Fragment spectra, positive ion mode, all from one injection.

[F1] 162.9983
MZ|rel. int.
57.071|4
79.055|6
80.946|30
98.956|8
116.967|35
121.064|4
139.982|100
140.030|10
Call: Reads as inorganic or metal-containing ion. (p = 0.80). Observed at 9.4 min.

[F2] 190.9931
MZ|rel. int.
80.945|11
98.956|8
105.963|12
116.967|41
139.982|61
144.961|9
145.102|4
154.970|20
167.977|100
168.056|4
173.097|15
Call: Reads as inorganic or metal-containing ion. (p = 0.80). Observed at 8.3 min.

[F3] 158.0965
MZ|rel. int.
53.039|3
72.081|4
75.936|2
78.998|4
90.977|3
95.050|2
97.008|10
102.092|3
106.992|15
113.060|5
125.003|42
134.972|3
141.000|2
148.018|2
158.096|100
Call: By mass alone: 53.039 C4H5+. Observed at 9.6 min.

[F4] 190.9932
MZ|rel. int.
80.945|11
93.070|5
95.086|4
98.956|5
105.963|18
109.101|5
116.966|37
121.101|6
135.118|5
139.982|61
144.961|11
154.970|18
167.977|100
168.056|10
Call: Reads as inorganic or metal-containing ion. (p = 0.80). Observed at 9.1 min.

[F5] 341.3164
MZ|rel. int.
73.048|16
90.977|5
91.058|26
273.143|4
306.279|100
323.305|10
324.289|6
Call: Likely the lipid FA 18:1;O amide of ethylenediamine (C20H40N2O2, [M+H]+). (p = 0.71). Observed at 9.3 min.
Fragment ions: 306.279 = C20H36NO+; 323.305 = C20H39N2O+; 324.289 = C20H38NO2+

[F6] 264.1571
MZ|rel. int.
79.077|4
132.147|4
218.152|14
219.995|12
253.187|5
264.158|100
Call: Ion formula probably C13H23NNaO3+. Observed at 8.5 min.

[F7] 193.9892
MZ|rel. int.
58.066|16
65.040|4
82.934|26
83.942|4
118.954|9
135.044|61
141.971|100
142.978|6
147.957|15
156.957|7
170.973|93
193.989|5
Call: Reads as inorganic or metal-containing ion. (p = 0.80). Observed at 9.2 min.

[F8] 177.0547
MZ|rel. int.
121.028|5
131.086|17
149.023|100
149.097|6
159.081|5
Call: Tentatively Monoethyl phthalate, CCOC(=O)c1ccccc1C(=O)O (C10H10O4, [M+H-H2O]+). (p = 0.64). Observed at 8.2 min.
Fragment ions: 121.028 = C7H5O2+; 149.023 = C8H5O3+
Possible structures for C10H10O4 [M+H-H2O]+ (probability): Monoethyl phthalate, CCOC(=O)c1ccccc1C(=O)O 0.64; not listed 0.36

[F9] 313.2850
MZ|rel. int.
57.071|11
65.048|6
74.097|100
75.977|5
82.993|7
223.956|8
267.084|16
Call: Ion formula probably C18H37N2O2+. (p = 0.85). Observed at 8.0 min.
Fragment ions: 57.071 = C4H9+; 74.097 = C4H12N+

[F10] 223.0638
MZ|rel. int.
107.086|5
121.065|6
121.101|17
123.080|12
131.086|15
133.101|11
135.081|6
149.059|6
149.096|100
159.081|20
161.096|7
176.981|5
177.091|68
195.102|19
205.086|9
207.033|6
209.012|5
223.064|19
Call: By mass alone: 135.081 C9H11O+, 131.086 C10H11+, 107.086 C8H11+. Observed at 9.3 min.

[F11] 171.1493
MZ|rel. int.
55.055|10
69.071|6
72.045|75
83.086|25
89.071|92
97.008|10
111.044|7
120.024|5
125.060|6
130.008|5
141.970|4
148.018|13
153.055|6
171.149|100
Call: Tentatively 3-Cyclohexyl-1,1-dimethylurea, CN(C)C(=O)NC1CCCCC1 (C9H18N2O, [M+H]+). (p = 0.50). Observed at 8.4 min.
Fragment ions: 55.055 = C4H7+; 69.071 = C5H9+; 72.045 = C3H6NO+; 83.086 = C6H11+; 89.071 = C3H9N2O+; 171.149 = C9H19N2O+ (precursor)
Possible structures for C9H18N2O [M+H]+ (probability): 3-Cyclohexyl-1,1-dimethylurea, CN(C)C(=O)NC1CCCCC1 0.50; not listed 0.50

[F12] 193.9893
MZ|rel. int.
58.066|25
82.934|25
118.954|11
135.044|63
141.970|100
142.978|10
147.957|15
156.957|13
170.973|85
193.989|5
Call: Reads as inorganic or metal-containing ion. (p = 0.80). Observed at 8.6 min.

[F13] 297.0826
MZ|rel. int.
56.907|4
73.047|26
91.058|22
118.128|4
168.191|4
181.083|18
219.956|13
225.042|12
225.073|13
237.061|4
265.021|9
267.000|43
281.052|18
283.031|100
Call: Likely iron adduct ion: FeC10H25O4S+. (p = 0.68). Observed at 8.3 min.

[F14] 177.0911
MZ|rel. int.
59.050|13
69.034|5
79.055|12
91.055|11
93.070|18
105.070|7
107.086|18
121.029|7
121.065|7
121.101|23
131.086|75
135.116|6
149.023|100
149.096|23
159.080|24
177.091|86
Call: The ion is C11H13O2+. (p = 0.99). Observed at 8.3 min.
Fragment ions: 59.050 = C3H7O+; 69.034 = C4H5O+; 79.055 = C6H7+; 91.055 = C7H7+; 93.070 = C7H9+; 105.070 = C8H9+; 107.086 = C8H11+; 121.029 = C7H5O2+; 121.065 = C8H9O+; 121.101 = C9H13+; 131.086 = C10H11+; 149.096 = C10H13O+; 159.080 = C11H11O+; 177.091 = C11H13O2+ (precursor)

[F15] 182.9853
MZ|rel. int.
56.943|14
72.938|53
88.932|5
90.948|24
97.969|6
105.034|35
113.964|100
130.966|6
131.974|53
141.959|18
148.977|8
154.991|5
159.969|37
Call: Reads as inorganic or metal-containing ion. (p = 0.80). Observed at 9.0 min.

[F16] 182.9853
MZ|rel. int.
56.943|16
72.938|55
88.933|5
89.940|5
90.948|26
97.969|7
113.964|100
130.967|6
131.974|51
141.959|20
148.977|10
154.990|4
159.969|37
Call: Reads as inorganic or metal-containing ion. (p = 0.80). Observed at 8.5 min.

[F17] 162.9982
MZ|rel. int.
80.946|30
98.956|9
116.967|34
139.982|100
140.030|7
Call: Reads as inorganic or metal-containing ion. (p = 0.80). Observed at 8.6 min.

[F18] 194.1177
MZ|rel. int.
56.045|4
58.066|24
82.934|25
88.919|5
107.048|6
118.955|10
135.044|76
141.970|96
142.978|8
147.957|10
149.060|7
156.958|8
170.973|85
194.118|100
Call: Ion formula probably C11H16NO2+. This spectrum alone may not be enough to confirm it. Much of the strong signal is not assigned to this ion. Observed at 9.4 min.

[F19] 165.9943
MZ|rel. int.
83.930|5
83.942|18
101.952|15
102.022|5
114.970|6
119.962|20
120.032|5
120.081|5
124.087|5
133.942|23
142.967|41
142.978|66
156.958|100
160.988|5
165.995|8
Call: Reads as inorganic or metal-containing ion. (p = 0.80). Observed at 8.3 min.

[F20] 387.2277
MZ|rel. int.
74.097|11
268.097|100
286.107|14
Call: Ion formula probably C22H31N2O4+. Much of the strong signal is not assigned to this ion. Observed at 9.0 min.

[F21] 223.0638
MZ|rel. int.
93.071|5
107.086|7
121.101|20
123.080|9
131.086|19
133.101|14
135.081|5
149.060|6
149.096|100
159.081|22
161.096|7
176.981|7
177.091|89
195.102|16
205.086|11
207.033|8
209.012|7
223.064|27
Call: By mass alone: 135.081 C9H11O+, 131.086 C10H11+, 107.086 C8H11+. Observed at 8.5 min.

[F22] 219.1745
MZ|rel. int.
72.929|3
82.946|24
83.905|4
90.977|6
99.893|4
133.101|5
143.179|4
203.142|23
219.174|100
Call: Ion formula probably C15H23O+. A better scan would help confirm this. Observed at 8.6 min.

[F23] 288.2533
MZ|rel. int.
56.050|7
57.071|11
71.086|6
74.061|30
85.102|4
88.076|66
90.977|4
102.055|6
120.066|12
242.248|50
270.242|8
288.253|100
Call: Likely formula C16H33NO3 ([M+H]+, ion C16H34NO3+). Likely class: Carboxylic acids and derivatives. (p = 0.96). Observed at 8.7 min.
Fragment ions: 56.050 = C3H6N+; 57.071 = C4H9+; 71.086 = C5H11+; 74.061 = C3H8NO+; 85.102 = C6H13+; 88.076 = C4H10NO+; 102.055 = C4H8NO2+; 120.066 = C4H10NO3+; 242.248 = C15H32NO+; 288.253 = C16H34NO3+ (precursor)
Possible structures for C16H33NO3 [M+H]+ (probability): 2-[dodecyl(2-hydroxyethyl)amino]acetic acid, CCCCCCCCCCCCN(CCO)CC(=O)O 0.25; not listed 0.75

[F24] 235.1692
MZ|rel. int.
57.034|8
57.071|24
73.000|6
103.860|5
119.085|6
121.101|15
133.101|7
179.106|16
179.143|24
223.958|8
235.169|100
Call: Likely formula C15H22O2 ([M+H]+, ion C15H23O2+). (p = 0.85). Observed at 8.8 min.
Fragment ions: 57.034 = C3H5O+; 57.071 = C4H9+; 119.085 = C9H11+; 121.101 = C9H13+; 133.101 = C10H13+; 179.106 = C11H15O2+; 179.143 = C12H19O+; 235.169 = C15H23O2+ (precursor)

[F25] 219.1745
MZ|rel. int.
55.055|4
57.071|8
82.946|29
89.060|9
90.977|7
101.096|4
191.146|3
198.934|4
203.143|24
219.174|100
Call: The ion is C15H23O+. Observed at 9.6 min.

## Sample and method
MS platform: Q Exactive HF
Preparation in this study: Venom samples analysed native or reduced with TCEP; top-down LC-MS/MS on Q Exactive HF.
Run type: pooled QC
Data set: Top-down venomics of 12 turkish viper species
